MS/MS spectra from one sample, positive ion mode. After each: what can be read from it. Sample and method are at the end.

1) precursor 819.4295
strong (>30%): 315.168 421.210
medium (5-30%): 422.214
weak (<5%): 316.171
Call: C46H60N4NaO8+; most likely C23H30N2O4 as [2M+Na]+. No structure assigned. This ion alone may not settle the call. Estimated probability 0.73. RT 4.6 min.
Annotated peaks: 315.168 C16H24N2NaO3+; 421.210 C23H30N2NaO4+

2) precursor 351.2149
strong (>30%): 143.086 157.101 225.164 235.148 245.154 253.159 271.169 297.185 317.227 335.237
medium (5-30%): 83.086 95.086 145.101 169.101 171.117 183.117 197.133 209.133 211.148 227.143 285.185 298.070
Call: Probably not a sample metabolite as such: calcium adduct ion, CaC18H35N2S+. Estimated probability 0.50. RT 4.6 min.

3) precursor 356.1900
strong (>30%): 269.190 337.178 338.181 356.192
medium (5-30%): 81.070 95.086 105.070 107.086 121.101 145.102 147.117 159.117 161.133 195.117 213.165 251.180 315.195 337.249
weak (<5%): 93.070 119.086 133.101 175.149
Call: Neutral losses: H2O to 338.181. Fragments with one fitting formula: 161.133 C12H17+, 159.117 C12H15+, 147.117 C11H15+, 145.102 C11H13+, 121.101 C9H13+, 107.086 C8H11+, 105.070 C8H9+, 95.086 C7H11+, 81.070 C6H9+. RT 4.6 min.

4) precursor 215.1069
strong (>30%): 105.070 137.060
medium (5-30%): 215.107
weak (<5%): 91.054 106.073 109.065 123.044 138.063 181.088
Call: [M+H]+ of C14H14O2; a weak lead is Dihydropinosylvin, Oc1cc(O)cc(CCc2ccccc2)c1 or something close to it. Estimated probability 0.51. RT 4.6 min.
Structure candidates for C14H14O2 [M+H]+, most likely first: Phenylethyl resorcinol, CC(c1ccccc1)c1ccc(O)cc1O 0.30; Dihydropinosylvin, Oc1cc(O)cc(CCc2ccccc2)c1 0.15; 2-(1-phenylethyl)benzene-1,3-diol, CC(c1ccccc1)c1c(O)cccc1O 0.05; not listed 0.50
Annotated peaks: 105.070 C8H9+; 109.065 C7H9O+; 137.060 C8H9O2+; 215.107 precursor

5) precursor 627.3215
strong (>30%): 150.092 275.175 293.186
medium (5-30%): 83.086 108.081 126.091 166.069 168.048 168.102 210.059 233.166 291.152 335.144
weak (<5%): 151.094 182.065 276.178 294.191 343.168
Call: Tentative composition C33H47N4O6S+. Estimated probability 0.81. RT 4.6 min.
Annotated peaks: 83.086 C6H11+; 108.081 C7H10N+; 126.091 C7H12NO+; 150.092 C9H12NO+; 166.069 C9H12NS+; 168.048 C8H10NOS+; 168.102 C9H14NO2+; 210.059 C10H12NO2S+; 233.166 C14H21N2O+; 275.175 C16H23N2O2+; 291.152 C16H23N2OS+; 293.186 C16H25N2O3+

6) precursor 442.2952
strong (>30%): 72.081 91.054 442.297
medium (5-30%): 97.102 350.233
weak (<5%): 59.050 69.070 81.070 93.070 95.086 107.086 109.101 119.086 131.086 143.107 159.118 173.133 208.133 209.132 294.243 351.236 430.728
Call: Tentative composition C27H40NO4+. Estimated probability 0.74. RT 4.6 min.
Structure candidates for C27H40NO4 [M]+, most likely first: CC(C)(CC(C)(C)c1ccc(OCCOCC[N+](C)(C)Cc2ccccc2)cc1)C(=O)O (in silico) 0.12; not listed 0.88
Annotated peaks: 59.050 C3H7O+; 72.081 C4H10N+; 91.054 C7H7+; 97.102 C7H13+; 107.086 C8H11+; 109.101 C8H13+; 350.233 C20H32NO4+; 442.297 precursor

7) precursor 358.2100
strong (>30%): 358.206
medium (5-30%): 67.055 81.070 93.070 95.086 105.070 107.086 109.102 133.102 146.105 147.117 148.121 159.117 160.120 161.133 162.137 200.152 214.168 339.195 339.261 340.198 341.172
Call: Fragments with one fitting formula: 159.117 C12H15+, 147.117 C11H15+, 133.102 C10H13+, 109.102 C8H13+, 107.086 C8H11+, 105.070 C8H9+, 95.086 C7H11+, 93.070 C7H9+, 81.070 C6H9+. RT 4.7 min.

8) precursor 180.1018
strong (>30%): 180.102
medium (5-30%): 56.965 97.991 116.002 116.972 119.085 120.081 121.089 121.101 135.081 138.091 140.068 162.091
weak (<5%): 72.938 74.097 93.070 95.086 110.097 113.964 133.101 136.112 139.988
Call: The ion is C10H14NO2+. RT 4.7 min.

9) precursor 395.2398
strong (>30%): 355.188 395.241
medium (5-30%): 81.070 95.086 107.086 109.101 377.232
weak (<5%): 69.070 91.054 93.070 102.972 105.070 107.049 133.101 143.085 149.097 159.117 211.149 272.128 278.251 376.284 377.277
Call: Tentative composition C20H36NaO6+. This ion alone may not settle the call. Estimated probability 0.52. RT 4.7 min.
Annotated peaks: 69.070 C5H9+; 81.070 C6H9+; 91.054 C7H7+; 93.070 C7H9+; 95.086 C7H11+; 105.070 C8H9+; 107.049 C7H7O+; 107.086 C8H11+; 109.101 C8H13+; 133.101 C10H13+; 143.085 C11H11+; 149.097 C10H13O+; 159.117 C12H15+; 211.149 C16H19+; 395.241 precursor

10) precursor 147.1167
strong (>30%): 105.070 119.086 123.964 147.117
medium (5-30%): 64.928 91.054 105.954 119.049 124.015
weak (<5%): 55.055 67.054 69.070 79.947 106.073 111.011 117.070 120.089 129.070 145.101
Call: Tentative composition C11H15+. Estimated probability 0.89. RT 4.7 min.
Annotated peaks: 91.054 C7H7+; 105.070 C8H9+; 119.086 C9H11+; 147.117 precursor

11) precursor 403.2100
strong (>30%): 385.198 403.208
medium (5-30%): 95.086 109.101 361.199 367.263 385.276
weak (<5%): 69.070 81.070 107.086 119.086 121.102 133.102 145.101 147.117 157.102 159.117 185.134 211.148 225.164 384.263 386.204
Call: C21H32NaO6+; most likely C21H32O6 as [M+Na]+. No structure assigned. Estimated probability 0.73. RT 4.7 min.
Annotated peaks: 69.070 C5H9+; 81.070 C6H9+; 95.086 C7H11+; 107.086 C8H11+; 109.101 C8H13+; 119.086 C9H11+; 121.102 C9H13+; 133.102 C10H13+; 145.101 C11H13+; 147.117 C11H15+; 157.102 C12H13+; 159.117 C12H15+; 185.134 C14H17+; 211.148 C16H19+; 225.164 C17H21+; 361.199 C19H30NaO5+; 385.198 C21H30NaO5+; 403.208 precursor

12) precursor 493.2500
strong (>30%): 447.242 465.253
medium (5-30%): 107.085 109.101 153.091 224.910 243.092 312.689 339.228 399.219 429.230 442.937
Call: Fragments with one fitting formula: 153.091 C9H13O2+, 109.101 C8H13+, 107.085 C8H11+. RT 4.7 min.

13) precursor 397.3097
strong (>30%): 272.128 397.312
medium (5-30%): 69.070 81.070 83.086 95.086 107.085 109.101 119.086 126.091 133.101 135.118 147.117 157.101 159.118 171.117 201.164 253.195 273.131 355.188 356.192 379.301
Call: The ion is C27H41O2+. A better scan would help confirm this. RT 4.7 min.

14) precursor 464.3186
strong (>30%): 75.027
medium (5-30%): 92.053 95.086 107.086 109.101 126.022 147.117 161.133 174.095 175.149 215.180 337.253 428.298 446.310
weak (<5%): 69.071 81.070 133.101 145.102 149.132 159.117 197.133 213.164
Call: [M+H-H2O]+ of C27H47NO4S; best candidate, uncertain: CSCCNC(=O)CCC(C)C1CCC2C3C(O)CC4CC(O)CCC4(C)C3CC(O)C12C. Estimated probability 0.55. RT 4.7 min.
Structure candidates for C27H47NO4S [M+H-H2O]+, most likely first: CSCCNC(=O)CCC(C)C1CCC2C3C(O)CC4CC(O)CCC4(C)C3CC(O)C12C 0.55; CSCCNC(=O)CCC(C)C1CCC2C3C(O)C(O)C4CC(O)CCC4(C)C3CCC12C 0.09; not listed 0.36
Annotated peaks: 69.071 C5H9+; 75.027 C3H7S+; 81.070 C6H9+; 92.053 C3H10NS+; 95.086 C7H11+; 107.086 C8H11+; 109.101 C8H13+; 126.022 C2H8NO3S+; 133.101 C10H13+; 145.102 C11H13+; 147.117 C11H15+; 149.132 C11H17+; 159.117 C12H15+; 161.133 C12H17+; 174.095 C8H16NOS+; 175.149 C13H19+; 197.133 C15H17+; 213.164 C16H21+; 215.180 C16H23+; 337.253 C24H33O+; 428.298 C27H42NOS+; 446.310 C27H44NO2S+

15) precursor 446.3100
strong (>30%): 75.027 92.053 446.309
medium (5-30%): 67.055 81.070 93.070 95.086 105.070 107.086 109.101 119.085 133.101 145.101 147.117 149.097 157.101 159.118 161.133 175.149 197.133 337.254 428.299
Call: Tentative composition C27H44NO2S+. Estimated probability 0.72. RT 4.8 min.
Structure candidates, most likely first: CSCCNC(=O)CCC(C)C1CCC2C3C(O)C(O)C4CC(O)CCC4(C)C3CCC12C as [M+H-2H2O]+ 0.17; CSCCNC(=O)CCC(C)C1CCC2C3C(O)CC4CC(=O)CCC4(C)C3CCC12C as [M+H-H2O]+ (in silico) 0.06; not listed 0.77
Annotated peaks: 67.055 C5H7+; 75.027 C3H7S+; 81.070 C6H9+; 92.053 C3H10NS+; 93.070 C7H9+; 95.086 C7H11+; 105.070 C8H9+; 107.086 C8H11+; 109.101 C8H13+; 119.085 C9H11+; 133.101 C10H13+; 145.101 C11H13+; 147.117 C11H15+; 149.097 C10H13O+; 157.101 C12H13+; 159.118 C12H15+; 161.133 C12H17+; 175.149 C13H19+; 197.133 C15H17+; 337.254 C24H33O+; 428.299 C27H42NOS+; 446.309 precursor

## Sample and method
Source: Rattus norvegicus
Mass spectrometer: Q Exactive
Preparation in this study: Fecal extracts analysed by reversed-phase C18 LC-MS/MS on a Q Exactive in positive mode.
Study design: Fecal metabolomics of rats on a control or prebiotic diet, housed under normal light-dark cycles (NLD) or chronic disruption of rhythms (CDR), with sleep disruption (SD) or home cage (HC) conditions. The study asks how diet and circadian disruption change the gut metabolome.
Treatment: control diet
Setting: chronic disruption of rhythms
Material: feces
Dataset: ONR Primary - Rat - fecal
Accession: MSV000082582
